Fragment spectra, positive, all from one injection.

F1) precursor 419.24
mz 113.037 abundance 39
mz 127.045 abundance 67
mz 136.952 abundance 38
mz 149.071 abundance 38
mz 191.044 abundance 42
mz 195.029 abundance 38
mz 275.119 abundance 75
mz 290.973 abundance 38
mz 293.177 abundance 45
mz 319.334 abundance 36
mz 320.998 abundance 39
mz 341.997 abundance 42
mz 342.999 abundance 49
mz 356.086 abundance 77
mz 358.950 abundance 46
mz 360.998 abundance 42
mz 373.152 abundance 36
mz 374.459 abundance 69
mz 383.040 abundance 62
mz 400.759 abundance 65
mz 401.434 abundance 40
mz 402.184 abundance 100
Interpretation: Low-mass fragments fit 113.037 C9H5+. Elutes at 30 s.

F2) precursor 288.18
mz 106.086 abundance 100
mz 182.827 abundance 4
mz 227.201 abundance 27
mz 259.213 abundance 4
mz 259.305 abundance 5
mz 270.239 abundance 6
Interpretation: Low-mass fragments fit 106.086 C4H12NO2+. Elutes at 58 s.

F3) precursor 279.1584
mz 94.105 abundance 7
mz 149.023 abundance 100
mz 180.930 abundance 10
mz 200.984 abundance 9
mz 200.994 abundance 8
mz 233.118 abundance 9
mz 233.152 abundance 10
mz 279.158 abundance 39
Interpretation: Not annotated. Elutes at 76 s.

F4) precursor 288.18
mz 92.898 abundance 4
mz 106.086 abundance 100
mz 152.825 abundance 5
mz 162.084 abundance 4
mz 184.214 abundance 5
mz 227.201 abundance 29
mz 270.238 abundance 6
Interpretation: Low-mass fragments fit 106.086 C4H12NO2+. Elutes at 126 s.

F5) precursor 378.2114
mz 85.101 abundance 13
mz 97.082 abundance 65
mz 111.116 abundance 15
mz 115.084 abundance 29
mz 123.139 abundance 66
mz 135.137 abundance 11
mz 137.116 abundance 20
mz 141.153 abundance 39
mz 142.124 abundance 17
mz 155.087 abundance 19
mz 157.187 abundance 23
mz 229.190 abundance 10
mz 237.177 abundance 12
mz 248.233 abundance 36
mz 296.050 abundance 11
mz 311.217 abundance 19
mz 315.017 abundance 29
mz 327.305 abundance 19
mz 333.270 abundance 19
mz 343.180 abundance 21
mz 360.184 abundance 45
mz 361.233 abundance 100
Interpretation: Low-mass fragments fit 111.116 C8H15+, 85.101 C6H13+. Elutes at 156 s.

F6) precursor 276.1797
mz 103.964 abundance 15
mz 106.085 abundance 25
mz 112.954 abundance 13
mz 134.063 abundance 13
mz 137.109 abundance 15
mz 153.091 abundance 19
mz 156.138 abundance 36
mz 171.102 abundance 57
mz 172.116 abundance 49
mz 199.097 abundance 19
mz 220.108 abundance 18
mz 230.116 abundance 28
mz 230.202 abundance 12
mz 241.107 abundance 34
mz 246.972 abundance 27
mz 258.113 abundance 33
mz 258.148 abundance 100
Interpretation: Low-mass fragments fit 171.102 C9H15O3+, 106.085 C4H12NO2+. Elutes at 162 s.

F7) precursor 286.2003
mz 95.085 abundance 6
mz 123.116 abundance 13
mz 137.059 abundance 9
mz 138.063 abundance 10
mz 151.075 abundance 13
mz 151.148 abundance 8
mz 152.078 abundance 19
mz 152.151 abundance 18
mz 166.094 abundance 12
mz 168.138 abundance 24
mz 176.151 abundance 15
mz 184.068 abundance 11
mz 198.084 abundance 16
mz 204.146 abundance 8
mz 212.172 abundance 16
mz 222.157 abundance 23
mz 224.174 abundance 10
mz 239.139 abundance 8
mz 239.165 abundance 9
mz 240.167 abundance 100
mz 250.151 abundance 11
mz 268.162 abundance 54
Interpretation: Low-mass fragments fit 151.148 C11H19+, 123.116 C9H15+, 95.085 C7H11+. Elutes at 168 s.

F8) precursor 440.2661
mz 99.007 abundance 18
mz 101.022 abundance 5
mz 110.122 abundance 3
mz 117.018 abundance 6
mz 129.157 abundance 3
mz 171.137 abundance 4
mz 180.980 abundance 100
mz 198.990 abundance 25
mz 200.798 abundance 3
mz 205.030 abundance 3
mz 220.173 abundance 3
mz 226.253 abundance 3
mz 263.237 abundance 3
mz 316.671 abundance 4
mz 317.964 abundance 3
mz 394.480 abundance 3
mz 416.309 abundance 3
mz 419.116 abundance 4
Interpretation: Low-mass fragments fit 99.007 C4H3O3+. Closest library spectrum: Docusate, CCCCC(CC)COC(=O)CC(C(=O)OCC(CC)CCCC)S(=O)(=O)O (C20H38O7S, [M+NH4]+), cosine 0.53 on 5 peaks; too weak to name it. Elutes at 170 s.

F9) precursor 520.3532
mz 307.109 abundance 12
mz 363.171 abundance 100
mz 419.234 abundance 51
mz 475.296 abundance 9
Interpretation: Unassigned. Elutes at 172 s.

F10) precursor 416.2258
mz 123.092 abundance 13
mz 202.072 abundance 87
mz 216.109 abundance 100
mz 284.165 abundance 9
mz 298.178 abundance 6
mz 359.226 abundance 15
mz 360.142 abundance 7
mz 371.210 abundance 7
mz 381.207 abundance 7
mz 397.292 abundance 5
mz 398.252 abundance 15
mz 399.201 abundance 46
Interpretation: Low-mass fragments fit 123.092 C7H11N2+. Elutes at 178 s.

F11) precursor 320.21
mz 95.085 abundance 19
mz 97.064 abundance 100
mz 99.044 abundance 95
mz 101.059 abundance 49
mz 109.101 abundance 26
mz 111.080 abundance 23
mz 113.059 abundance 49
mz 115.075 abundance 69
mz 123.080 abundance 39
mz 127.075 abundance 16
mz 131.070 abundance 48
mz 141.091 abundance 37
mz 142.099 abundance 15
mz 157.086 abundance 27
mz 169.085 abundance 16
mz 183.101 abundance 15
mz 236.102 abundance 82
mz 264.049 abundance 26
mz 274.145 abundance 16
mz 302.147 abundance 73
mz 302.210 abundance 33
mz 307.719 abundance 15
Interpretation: Low-mass fragments fit 141.091 C8H13O2+, 127.075 C7H11O2+, 109.101 C8H13+, 95.085 C7H11+. Elutes at 183 s.

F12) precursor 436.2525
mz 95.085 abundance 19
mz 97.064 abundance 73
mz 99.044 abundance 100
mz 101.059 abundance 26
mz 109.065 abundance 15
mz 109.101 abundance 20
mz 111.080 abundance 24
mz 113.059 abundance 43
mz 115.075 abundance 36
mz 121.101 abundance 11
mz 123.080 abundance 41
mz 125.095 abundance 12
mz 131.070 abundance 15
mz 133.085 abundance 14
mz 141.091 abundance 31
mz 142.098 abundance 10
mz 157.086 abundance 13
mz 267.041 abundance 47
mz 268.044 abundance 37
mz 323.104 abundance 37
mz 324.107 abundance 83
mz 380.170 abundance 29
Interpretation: Low-mass fragments fit 157.086 C8H13O3+, 141.091 C8H13O2+, 121.101 C9H13+, 109.101 C8H13+, 109.065 C7H9O+, 95.085 C7H11+. Elutes at 184 s.

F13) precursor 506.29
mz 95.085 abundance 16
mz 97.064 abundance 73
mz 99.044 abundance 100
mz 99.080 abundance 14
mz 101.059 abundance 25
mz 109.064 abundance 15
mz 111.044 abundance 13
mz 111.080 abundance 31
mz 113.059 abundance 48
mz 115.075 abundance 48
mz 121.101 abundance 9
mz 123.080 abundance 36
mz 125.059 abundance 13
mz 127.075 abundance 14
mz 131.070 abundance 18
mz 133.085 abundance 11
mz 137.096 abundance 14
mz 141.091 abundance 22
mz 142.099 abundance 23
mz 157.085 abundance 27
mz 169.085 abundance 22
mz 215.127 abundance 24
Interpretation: Low-mass fragments fit 137.096 C9H13O+, 131.070 C6H11O3+, 121.101 C9H13+, 95.085 C7H11+. Elutes at 186 s.

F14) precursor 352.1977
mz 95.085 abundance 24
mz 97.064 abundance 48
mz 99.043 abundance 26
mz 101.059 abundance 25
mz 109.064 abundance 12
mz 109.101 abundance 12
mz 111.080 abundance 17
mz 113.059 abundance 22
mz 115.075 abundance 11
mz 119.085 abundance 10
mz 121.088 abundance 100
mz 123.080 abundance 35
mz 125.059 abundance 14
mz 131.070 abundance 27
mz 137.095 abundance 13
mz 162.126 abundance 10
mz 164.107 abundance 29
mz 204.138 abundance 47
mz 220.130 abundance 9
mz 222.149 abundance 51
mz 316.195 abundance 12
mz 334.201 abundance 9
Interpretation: Low-mass fragments fit 131.070 C6H11O3+, 125.059 C7H9O2+, 119.085 C9H11+, 109.101 C8H13+, 95.085 C7H11+. Elutes at 191 s.

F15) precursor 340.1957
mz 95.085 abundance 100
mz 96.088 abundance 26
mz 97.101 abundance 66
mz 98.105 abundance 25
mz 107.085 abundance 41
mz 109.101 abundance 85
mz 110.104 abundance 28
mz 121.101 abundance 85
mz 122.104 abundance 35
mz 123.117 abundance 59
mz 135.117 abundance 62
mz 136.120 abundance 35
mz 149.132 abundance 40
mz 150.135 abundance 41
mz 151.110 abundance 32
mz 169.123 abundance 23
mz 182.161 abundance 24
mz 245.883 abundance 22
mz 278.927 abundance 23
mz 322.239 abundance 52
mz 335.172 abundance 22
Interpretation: Low-mass fragments fit 169.123 C10H17O2+, 135.117 C10H15+, 123.117 C9H15+, 121.101 C9H13+, 109.101 C8H13+, 107.085 C8H11+, 97.101 C7H13+, 95.085 C7H11+. Elutes at 195 s.

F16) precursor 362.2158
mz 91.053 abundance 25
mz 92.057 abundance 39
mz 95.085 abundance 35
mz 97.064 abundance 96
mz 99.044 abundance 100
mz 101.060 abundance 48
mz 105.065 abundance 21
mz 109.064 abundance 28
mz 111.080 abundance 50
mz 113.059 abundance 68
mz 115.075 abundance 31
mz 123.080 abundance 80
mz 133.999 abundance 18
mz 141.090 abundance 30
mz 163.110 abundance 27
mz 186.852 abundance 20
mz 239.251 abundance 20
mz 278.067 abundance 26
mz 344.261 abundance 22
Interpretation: Low-mass fragments fit 123.080 C8H11O+, 115.075 C6H11O2+, 105.065 C3H9N2O2+, 101.060 C5H9O2+, 95.085 C7H11+. Elutes at 201 s.

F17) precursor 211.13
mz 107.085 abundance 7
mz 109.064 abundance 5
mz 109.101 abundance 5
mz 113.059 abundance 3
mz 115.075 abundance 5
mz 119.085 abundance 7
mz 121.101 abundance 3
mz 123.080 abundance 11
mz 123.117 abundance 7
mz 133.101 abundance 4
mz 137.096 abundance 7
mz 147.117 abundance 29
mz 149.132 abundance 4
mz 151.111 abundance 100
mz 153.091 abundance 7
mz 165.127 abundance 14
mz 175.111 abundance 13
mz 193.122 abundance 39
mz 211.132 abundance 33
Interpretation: Low-mass fragments fit 137.096 C9H13O+. Elutes at 201 s.

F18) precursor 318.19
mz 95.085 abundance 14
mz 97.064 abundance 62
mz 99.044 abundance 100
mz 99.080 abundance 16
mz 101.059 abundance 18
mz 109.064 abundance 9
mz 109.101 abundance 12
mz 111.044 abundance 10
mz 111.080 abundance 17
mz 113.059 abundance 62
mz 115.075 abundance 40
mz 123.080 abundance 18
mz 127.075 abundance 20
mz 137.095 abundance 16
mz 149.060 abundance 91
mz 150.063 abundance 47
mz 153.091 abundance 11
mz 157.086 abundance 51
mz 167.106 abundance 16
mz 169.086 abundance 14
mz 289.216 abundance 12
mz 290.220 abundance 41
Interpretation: Low-mass fragments fit 157.086 C8H13O3+, 153.091 C9H13O2+, 123.080 C8H11O+, 111.080 C7H11O+, 111.044 C6H7O2+, 109.101 C8H13+, 95.085 C7H11+. Elutes at 202 s.

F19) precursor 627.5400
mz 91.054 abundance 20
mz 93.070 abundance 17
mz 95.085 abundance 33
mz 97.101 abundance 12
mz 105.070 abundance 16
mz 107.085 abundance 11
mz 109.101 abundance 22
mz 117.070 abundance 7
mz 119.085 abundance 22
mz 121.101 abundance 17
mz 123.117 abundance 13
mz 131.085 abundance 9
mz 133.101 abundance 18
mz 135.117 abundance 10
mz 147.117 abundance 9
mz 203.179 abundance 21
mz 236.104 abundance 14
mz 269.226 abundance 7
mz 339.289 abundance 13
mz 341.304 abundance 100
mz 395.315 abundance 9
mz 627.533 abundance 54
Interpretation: Low-mass fragments fit 147.117 C11H15+, 135.117 C10H15+, 133.101 C10H13+, 131.085 C10H11+, 123.117 C9H15+, 121.101 C9H13+, 119.085 C9H11+, 117.070 C9H9+, 109.101 C8H13+, 107.085 C8H11+, 105.070 C8H9+, 97.101 C7H13+, 95.085 C7H11+, 93.070 C7H9+, 91.054 C7H7+. Elutes at 204 s.

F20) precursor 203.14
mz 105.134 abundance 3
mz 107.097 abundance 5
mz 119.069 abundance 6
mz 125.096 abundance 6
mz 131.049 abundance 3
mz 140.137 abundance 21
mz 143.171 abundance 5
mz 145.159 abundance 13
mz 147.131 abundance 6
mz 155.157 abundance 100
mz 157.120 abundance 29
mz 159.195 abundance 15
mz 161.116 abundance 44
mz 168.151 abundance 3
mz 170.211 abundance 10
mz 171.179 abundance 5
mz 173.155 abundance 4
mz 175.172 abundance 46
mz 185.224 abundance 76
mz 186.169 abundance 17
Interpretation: Low-mass fragments fit 125.096 C8H13O+, 119.069 C5H11O3+. Elutes at 216 s.

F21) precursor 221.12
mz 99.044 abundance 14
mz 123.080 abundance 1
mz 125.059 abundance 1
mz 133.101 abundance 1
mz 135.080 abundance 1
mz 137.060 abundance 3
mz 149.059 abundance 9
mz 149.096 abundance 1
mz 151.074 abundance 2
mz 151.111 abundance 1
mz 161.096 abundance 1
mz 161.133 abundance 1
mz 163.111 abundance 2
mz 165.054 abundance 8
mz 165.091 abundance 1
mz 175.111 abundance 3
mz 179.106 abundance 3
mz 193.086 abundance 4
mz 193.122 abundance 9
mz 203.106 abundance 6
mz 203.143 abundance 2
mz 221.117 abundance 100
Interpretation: Unassigned. Elutes at 219 s.

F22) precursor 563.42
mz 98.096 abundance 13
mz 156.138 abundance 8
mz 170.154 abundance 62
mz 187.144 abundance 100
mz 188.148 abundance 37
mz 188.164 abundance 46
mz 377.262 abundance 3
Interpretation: Low-mass fragments fit 170.154 C10H20NO+, 156.138 C9H18NO+, 98.096 C6H12N+. Elutes at 220 s.

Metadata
Organism or sample type: Homo sapiens
Acquired on: LTQ Orbitrap Velos
Method: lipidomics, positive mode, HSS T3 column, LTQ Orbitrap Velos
Treatment: mock infection
Material: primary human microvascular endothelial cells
Time: 24 h
Extract: MPLEx chloroform phase (lipids)
Study: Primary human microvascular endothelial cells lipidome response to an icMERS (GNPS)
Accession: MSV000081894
